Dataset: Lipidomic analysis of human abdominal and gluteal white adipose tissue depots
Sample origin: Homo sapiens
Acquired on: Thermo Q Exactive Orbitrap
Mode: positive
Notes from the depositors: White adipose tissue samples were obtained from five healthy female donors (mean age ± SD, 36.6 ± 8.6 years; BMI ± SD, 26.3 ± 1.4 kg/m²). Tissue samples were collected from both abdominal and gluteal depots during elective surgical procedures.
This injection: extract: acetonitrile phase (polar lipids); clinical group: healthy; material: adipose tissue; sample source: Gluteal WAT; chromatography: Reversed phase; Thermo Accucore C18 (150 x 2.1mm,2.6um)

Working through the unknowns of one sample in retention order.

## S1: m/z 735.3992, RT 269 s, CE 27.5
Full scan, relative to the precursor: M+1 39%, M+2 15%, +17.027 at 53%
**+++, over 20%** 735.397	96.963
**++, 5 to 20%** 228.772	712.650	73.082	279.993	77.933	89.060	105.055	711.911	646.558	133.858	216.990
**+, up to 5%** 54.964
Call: Tentative composition C40H60KN2O8+. Another ion of the same compound would help confirm this.

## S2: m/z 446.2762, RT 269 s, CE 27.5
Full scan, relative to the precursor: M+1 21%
**+++, over 20%** 129.055 [C6H9O3+]	147.066 [C6H11O4+]	229.144 [C12H21O4+]	201.112 [C10H17O4+]	83.086 [C6H11+]	211.134 [C12H19O3+]	165.092 [C10H13O2+]	111.045 [C6H7O2+]	183.102 [C10H15O3+]	164.921	96.964	101.060 [C5H9O2+]	166.095	71.050 [C4H7O+]	171.102 [C9H15O3+]	289.202 [C15H29O5+]
**++, 5 to 20%** 339.180	429.248 [C22H37O8+]
Call: Ion C22H40NO8+, likely [M+NH4]+ of C22H36O8; structure open. (p = 0.88).
Ranked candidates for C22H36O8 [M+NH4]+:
- O=C1CCCCC(=O)OCCCCOC(=O)CCCCC(=O)OCCCCCCO1 (in silico): 0.09
- CC1(C)COC(=O)CCCCC(=O)OCC(C)(C)COC(=O)CCCCC(=O)OC1: 0.04
- O=C1CCCCCCC(=O)OCCCCOC(=O)CCCCC(=O)OCCCCO1 (in silico): 0.03
- not listed: 0.84

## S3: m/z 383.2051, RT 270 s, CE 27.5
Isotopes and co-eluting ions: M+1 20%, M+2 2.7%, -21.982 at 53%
**+++, over 20%** 383.205 [precursor]
**++, 5 to 20%** 327.142 [C14H24NaO7+]	267.121 [C12H20NaO5+]
**+, up to 5%** 281.137 [C13H22NaO5+]	207.063 [C9H12NaO4+]	225.074 [C9H14NaO5+]	164.921	271.080 [C10H16NaO7+]	96.964	253.069	211.058
Call: [M+Na]+ of C18H32O7, probably Tributyl citrate, CCCCOC(=O)CC(O)(CC(=O)OCCCC)C(=O)OCCCC. Likely class: Carboxylic acids and derivatives. (p = 0.89).
Ranked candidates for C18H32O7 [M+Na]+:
- Tributyl citrate, CCCCOC(=O)CC(O)(CC(=O)OCCCC)C(=O)OCCCC: 0.89
- tris(2-methylpropyl) 2-hydroxypropane-1,2,3-tricarboxylate, CC(C)COC(=O)CC(O)(CC(=O)OCC(C)C)C(=O)OCC(C)C: 0.06
- not listed: 0.05

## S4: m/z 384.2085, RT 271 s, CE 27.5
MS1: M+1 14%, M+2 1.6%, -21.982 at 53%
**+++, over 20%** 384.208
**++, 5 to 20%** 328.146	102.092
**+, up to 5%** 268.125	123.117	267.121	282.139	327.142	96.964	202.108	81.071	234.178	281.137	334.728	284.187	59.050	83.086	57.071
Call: Composition C18H32NaO7+; not identified further. What was isolated is the M+1 isotope of that ion.

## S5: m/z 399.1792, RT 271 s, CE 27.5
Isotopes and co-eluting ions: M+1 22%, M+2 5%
**+++, over 20%** 296.296	57.071 [C4H9+]	101.097 [C6H13O+]
**++, 5 to 20%** 83.086 [C6H11+]	96.965	96.962	199.074 [C8H16KO3+]	80.949	175.016 [C8H8KO2+]	164.921	71.086 [C5H11+]	95.086 [C7H11+]	55.055 [C4H7+]	90.977	129.055 [C6H9O3+]	399.177 [precursor]	137.133 [C10H17+]	135.117 [C10H15+]
Call: Composition C18H32KO7+; not identified further. Likely class: Carboxylic acids and derivatives. Another ion of the same compound would help confirm this. (p = 0.97)

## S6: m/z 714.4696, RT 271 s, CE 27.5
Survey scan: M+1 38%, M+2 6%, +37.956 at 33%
**+++, over 20%** 307.129 [C15H19N2O5+]	159.077 [C6H11N2O3+]	473.193 [C24H29N2O8+]
**++, 5 to 20%** 325.140 [C15H21N2O6+]	363.192 [C19H27N2O5+]	455.183	96.964	141.066 [C6H9N2O2+]
**+, up to 5%** 219.175 [C15H23O+ (piece *Cc1cc(C(C)(C)C)c(O)c(C(C)(C)C)c1)]	529.251	585.314	381.198	149.060	362.185	232.183	380.196	176.120	107.050
Call: [M+NH4]+ of C40H60N2O8, probably Antioxidant 697, CC(C)(C)c1cc(CCC(=O)OCCNC(=O)C(=O)NCCOC(=O)CCc2cc(C(C)(C)C)c(O)c(C(C)(C)C)c2)cc(C(C)(C)C)c1O. Likely class: Carboxylic acids and derivatives. (p = 0.83).
Ranked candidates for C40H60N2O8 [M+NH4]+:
- Antioxidant 697, CC(C)(C)c1cc(CCC(=O)OCCNC(=O)C(=O)NCCOC(=O)CCc2cc(C(C)(C)C)c(O)c(C(C)(C)C)c2)cc(C(C)(C)C)c1O: 0.83
- not listed: 0.17

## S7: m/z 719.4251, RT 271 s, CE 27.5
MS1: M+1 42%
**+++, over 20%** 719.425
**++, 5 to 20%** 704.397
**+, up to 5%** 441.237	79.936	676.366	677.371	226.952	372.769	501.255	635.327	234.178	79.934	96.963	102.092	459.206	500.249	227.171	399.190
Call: Tentative composition C40H60N2NaO8+. Another ion of the same compound would help confirm this.

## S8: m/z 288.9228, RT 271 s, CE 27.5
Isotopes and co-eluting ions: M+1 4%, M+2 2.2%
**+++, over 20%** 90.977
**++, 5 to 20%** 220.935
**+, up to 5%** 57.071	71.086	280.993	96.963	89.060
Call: Likely inorganic or metal-containing ion. (p = 0.80)
